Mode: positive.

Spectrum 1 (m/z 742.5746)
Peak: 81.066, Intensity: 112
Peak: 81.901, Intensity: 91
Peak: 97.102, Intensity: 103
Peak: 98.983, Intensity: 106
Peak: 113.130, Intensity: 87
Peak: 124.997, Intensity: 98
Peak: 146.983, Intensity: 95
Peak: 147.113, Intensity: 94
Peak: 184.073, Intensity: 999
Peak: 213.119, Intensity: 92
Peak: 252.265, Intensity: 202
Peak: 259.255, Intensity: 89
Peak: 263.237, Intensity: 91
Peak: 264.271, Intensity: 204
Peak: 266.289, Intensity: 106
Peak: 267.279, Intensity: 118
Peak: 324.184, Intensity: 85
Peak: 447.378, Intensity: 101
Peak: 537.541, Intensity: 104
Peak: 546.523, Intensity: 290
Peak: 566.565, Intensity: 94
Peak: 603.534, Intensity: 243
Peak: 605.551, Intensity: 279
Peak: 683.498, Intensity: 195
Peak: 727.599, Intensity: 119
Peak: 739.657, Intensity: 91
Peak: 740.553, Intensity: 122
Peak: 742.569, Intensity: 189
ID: Neutral losses: C3H9N to 683.498. Tentative composition C40H82NNaO7P+. This ion alone may not settle the call. tR 12.0 min.

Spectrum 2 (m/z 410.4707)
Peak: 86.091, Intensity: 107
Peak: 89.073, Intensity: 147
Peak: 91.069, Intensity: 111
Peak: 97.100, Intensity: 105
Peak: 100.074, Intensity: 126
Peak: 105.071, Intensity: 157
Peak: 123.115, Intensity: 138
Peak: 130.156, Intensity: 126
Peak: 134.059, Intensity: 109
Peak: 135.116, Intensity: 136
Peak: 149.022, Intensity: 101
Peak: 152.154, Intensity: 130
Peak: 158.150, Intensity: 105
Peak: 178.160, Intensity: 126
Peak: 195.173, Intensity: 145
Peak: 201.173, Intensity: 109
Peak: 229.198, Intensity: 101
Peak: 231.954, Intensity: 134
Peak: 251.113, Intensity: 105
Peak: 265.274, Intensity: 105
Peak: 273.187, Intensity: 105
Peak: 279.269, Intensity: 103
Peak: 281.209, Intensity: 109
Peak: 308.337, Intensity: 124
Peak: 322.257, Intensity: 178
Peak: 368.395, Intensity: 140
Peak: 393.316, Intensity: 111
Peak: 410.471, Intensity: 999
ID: Tentative composition C28H60N+. This scan alone may not settle the call. Some main peaks are unassigned, so the spectrum may be mixed. tR 12.0 min.

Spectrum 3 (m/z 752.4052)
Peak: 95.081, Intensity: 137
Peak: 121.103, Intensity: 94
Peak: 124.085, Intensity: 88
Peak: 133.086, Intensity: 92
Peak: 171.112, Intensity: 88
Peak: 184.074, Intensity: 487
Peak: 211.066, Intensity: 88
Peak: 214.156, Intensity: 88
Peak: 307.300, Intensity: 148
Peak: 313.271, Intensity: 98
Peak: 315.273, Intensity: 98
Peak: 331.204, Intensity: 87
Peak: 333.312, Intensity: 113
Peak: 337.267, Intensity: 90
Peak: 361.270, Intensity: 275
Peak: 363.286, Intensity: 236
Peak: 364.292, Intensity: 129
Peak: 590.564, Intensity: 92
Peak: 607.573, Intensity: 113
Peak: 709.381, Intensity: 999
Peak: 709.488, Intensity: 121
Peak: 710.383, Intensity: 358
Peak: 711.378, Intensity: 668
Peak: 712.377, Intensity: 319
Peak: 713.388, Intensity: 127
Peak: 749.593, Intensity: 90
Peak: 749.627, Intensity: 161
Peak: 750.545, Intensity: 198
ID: Low-mass fragments fit 133.086 C6H13O3+. tR 12.0 min.

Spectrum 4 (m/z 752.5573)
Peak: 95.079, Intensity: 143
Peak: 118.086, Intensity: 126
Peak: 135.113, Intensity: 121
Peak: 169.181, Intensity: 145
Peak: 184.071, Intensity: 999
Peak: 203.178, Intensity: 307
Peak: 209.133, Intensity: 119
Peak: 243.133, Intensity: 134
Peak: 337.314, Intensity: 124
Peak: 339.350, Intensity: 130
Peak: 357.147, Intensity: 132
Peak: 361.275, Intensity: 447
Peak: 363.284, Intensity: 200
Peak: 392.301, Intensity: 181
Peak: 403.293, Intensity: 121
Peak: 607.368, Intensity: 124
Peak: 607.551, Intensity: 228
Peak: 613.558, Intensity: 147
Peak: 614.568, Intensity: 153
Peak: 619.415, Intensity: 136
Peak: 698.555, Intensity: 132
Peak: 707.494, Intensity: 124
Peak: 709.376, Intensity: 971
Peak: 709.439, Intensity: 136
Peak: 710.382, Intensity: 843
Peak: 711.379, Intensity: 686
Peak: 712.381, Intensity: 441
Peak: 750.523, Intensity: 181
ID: Tentative composition C43H79NO7P+. This scan alone may not settle the call. tR 12.0 min.

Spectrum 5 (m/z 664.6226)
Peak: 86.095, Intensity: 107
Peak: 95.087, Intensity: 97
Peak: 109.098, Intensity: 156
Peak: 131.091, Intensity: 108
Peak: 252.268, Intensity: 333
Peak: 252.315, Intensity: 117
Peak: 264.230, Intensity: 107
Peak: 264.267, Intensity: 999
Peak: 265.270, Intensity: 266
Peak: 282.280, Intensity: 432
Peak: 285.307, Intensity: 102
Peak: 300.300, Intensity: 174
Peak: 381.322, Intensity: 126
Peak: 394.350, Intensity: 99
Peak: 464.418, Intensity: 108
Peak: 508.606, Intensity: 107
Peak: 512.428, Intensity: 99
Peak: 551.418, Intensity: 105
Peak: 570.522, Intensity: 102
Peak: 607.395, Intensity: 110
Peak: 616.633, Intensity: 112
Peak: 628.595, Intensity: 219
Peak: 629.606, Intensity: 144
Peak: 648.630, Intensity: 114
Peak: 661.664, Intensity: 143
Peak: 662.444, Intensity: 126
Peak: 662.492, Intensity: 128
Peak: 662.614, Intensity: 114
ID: Peaks explained: 282.280 C18H36NO+, 264.267 C18H34N+, 252.268 C17H34N+. Likely the lipid Cer 42:2;O3 (C42H81NO4, [M+H]+). tR 12.1 min.

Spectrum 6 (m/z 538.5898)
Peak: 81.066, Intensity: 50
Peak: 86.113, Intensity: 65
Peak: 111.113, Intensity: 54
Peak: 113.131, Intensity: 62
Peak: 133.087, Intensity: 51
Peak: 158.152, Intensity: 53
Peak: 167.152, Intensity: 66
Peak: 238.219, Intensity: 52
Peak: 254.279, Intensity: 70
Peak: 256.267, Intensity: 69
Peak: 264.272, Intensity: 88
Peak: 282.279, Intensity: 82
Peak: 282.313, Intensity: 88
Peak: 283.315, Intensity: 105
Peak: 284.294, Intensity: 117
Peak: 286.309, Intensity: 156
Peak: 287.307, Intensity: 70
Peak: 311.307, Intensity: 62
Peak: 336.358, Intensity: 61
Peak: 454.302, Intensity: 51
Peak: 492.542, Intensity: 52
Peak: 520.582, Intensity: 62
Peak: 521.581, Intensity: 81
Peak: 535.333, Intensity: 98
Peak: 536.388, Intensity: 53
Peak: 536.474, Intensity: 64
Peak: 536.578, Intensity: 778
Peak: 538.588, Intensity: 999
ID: Tentative composition C36H76NO+. This scan alone may not settle the call. tR 12.4 min.

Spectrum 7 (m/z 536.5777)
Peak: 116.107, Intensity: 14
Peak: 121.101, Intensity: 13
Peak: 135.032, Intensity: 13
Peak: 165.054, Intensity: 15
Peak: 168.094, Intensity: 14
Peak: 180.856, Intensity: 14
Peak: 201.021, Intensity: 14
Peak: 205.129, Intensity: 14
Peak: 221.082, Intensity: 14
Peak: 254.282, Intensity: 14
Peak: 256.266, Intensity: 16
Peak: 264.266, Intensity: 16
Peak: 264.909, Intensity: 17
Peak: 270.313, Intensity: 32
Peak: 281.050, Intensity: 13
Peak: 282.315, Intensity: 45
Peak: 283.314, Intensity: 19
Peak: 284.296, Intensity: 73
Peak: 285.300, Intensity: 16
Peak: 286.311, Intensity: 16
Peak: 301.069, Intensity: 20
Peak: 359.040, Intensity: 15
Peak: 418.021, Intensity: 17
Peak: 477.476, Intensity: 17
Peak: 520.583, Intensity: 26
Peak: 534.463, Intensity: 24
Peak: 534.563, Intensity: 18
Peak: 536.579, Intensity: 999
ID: Peaks explained: 286.311 C18H40NO+, 284.296 C18H38NO+, 282.315 C19H40N+. Tentative composition C36H74NO+. tR 12.1 min.

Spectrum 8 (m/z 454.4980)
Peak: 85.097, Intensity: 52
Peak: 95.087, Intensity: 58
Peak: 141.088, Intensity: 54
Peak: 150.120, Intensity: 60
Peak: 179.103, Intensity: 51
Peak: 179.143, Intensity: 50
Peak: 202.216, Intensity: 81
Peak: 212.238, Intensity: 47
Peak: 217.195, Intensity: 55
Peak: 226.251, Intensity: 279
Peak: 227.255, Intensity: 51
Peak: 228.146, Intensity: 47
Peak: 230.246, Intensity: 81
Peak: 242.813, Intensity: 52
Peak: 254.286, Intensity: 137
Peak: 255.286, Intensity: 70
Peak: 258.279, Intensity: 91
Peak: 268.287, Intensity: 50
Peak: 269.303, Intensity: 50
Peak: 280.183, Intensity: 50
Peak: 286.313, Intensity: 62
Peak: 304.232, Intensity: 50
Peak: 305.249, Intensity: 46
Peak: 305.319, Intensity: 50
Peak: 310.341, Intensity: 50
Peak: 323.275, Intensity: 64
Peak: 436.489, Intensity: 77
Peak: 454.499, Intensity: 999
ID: Ion formula C30H64NO+; adduct and structure open. This scan alone may not settle the call. tR 12.4 min.

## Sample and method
Source given for the study: Pseudomonas aeruginosa group
Mass spectrometer: maXis
Study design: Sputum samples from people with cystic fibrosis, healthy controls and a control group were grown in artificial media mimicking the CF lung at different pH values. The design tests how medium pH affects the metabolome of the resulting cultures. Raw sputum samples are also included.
Sample: health: cystic fibrosis; setting: pH 5; material: sputum culture in artificial CF medium
Study: WinCF pH Experiments
Tags: cystic fibrosis
